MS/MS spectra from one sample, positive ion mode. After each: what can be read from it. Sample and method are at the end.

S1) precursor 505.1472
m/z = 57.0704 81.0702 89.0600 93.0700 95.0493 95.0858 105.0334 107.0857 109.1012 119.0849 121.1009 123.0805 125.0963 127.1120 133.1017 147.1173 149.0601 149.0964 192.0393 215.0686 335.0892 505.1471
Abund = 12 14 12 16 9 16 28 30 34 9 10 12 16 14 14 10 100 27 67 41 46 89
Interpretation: Small ions: 149.0964 C10H13O+, 147.1173 C11H15+, 133.1017 C10H13+, 127.1120 C8H15O+, 125.0963 C8H13O+, 123.0805 C8H11O+, 121.1009 C9H13+, 119.0849 C9H11+, 109.1012 C8H13+, 107.0857 C8H11+, 95.0858 C7H11+, 95.0493 C6H7O+, 93.0700 C7H9+, 89.0600 C4H9O2+, 81.0702 C6H9+, 57.0704 C4H9+. Ranked ion formulas (unconfirmed): C26H26NaO9+ 0.17; C26H24F3O7+ 0.11. Elutes at 356 s.

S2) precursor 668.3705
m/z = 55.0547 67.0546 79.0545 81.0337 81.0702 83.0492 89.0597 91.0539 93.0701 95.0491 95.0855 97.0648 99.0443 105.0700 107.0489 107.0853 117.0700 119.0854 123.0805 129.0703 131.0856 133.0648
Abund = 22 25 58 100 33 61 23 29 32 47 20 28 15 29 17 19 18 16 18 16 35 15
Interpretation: Small ions: 131.0856 C10H11+, 129.0703 C10H9+, 123.0805 C8H11O+, 119.0854 C9H11+, 117.0700 C9H9+, 107.0853 C8H11+, 105.0700 C8H9+, 99.0443 C5H7O2+, 97.0648 C6H9O+, 95.0855 C7H11+, 95.0491 C6H7O+, 93.0701 C7H9+, 91.0539 C7H7+, 89.0597 C4H9O2+, 83.0492 C5H7O+, 81.0702 C6H9+, 81.0337 C5H5O+, 79.0545 C6H7+, 67.0546 C5H7+, 55.0547 C4H7+. Commonly read as 91.0539 (benzyl or tropylium), 89.0597 (polyethylene glycol unit), though other structures fit. Ranked ion formulas (unconfirmed): C38H55NO7P+ 0.14. Elutes at 257 s.

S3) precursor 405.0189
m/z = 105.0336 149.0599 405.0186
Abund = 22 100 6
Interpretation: Ranked ion formulas (unconfirmed): C17H13N2O6S2+ 0.11. Elutes at 354 s.

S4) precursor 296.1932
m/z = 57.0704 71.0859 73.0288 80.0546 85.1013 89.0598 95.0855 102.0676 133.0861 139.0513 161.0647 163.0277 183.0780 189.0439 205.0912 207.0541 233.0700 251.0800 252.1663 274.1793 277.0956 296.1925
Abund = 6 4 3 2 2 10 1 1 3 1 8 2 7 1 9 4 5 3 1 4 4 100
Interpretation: Small ions: 133.0861 C6H13O3+, 95.0855 C7H11+, 89.0598 C4H9O2+, 85.1013 C6H13+, 73.0288 C3H5O2+, 71.0859 C5H11+, 57.0704 C4H9+. Commonly read as 133.0861 (polyethylene glycol unit), 89.0598 (polyethylene glycol unit), though other structures fit. Elutes at 440 s.

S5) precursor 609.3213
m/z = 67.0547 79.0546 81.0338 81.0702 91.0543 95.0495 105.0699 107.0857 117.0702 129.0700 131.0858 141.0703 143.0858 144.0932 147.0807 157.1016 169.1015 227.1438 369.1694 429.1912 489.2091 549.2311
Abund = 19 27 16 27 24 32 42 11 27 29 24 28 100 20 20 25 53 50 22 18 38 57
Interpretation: Small ions: 169.1015 C13H13+, 157.1016 C12H13+, 143.0858 C11H11+, 141.0703 C11H9+, 131.0858 C10H11+, 129.0700 C10H9+, 117.0702 C9H9+, 107.0857 C8H11+, 105.0699 C8H9+, 95.0495 C6H7O+, 91.0543 C7H7+, 81.0702 C6H9+, 81.0338 C5H5O+, 79.0546 C6H7+, 67.0547 C5H7+. Commonly read as 91.0543 (benzyl or tropylium), though other structures fit. Elutes at 297 s.

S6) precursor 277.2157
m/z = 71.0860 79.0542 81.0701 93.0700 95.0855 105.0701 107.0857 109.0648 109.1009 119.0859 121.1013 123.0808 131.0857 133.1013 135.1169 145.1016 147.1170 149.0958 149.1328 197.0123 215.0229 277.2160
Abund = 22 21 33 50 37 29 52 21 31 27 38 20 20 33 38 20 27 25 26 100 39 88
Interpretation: Ion formula C18H29O2+; adduct and structure open. Elutes at 258 s.
Peak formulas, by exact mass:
  m/z 71.0860 C5H11+
  m/z 79.0542 C6H7+
  m/z 81.0701 C6H9+
  m/z 93.0700 C7H9+
  m/z 95.0855 C7H11+
  m/z 105.0701 C8H9+
  m/z 107.0857 C8H11+
  m/z 109.0648 C7H9O+
  m/z 109.1009 C8H13+
  m/z 119.0859 C9H11+
  m/z 121.1013 C9H13+
  m/z 123.0808 C8H11O+
  m/z 131.0857 C10H11+
  m/z 133.1013 C10H13+
  m/z 135.1169 C10H15+
  m/z 145.1016 C11H13+
  m/z 147.1170 C11H15+
  m/z 149.0958 C10H13O+
  m/z 149.1328 C11H17+
  m/z 277.2160 C18H29O2+ precursor

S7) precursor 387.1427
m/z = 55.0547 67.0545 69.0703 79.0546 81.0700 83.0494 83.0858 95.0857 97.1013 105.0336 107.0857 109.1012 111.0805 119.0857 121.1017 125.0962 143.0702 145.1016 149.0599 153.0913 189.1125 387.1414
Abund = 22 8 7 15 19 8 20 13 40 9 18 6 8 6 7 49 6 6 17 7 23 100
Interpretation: Ranked ion formulas (unconfirmed): C21H23O7+ 0.81. If C21H23O7+: assigned ions: 189.1125 C9H17O4+, 153.0913 C9H13O2+, 149.0599 C9H9O2+, 145.1016 C11H13+, 143.0702 C7H11O3+, 125.0962 C8H13O+, 121.1017 C9H13+, 119.0857 C9H11+, 111.0805 C7H11O+, 109.1012 C8H13+, 107.0857 C8H11+, 105.0336 C7H5O+, 97.1013 C7H13+, 95.0857 C7H11+, 83.0858 C6H11+, 83.0494 C5H7O+, 81.0700 C6H9+, 79.0546 C6H7+, 69.0703 C5H9+, 67.0545 C5H7+, 55.0547 C4H7+. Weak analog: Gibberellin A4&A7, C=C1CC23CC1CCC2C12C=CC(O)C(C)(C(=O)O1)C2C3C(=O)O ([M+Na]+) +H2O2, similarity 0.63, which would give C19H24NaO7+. Elutes at 290 s.

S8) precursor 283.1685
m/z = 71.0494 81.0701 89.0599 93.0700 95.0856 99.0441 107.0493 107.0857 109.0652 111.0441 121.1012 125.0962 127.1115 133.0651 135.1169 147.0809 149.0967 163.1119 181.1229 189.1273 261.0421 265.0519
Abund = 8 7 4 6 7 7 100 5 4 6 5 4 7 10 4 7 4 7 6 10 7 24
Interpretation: Best ion formula, uncertain: C19H23O2+. Elutes at 278 s.
Peak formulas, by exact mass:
  m/z 71.0494 C4H7O+
  m/z 81.0701 C6H9+
  m/z 93.0700 C7H9+
  m/z 95.0856 C7H11+
  m/z 99.0441 C5H7O2+
  m/z 107.0493 C7H7O+
  m/z 107.0857 C8H11+
  m/z 109.0652 C7H9O+
  m/z 111.0441 C6H7O2+
  m/z 121.1012 C9H13+
  m/z 125.0962 C8H13O+
  m/z 127.1115 C8H15O+
  m/z 133.0651 C9H9O+
  m/z 135.1169 C10H15+
  m/z 147.0809 C10H11O+
  m/z 149.0967 C10H13O+
  m/z 163.1119 C11H15O+
  m/z 181.1229 C11H17O2+
  m/z 189.1273 C13H17O+

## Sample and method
Acquired on: Q Exactive
This injection: method: C18 RP-UHPLC Q Exactive positive; run type: blank
Dataset: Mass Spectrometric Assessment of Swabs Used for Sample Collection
Tags: Swab, metabolomics, GNPS, feces
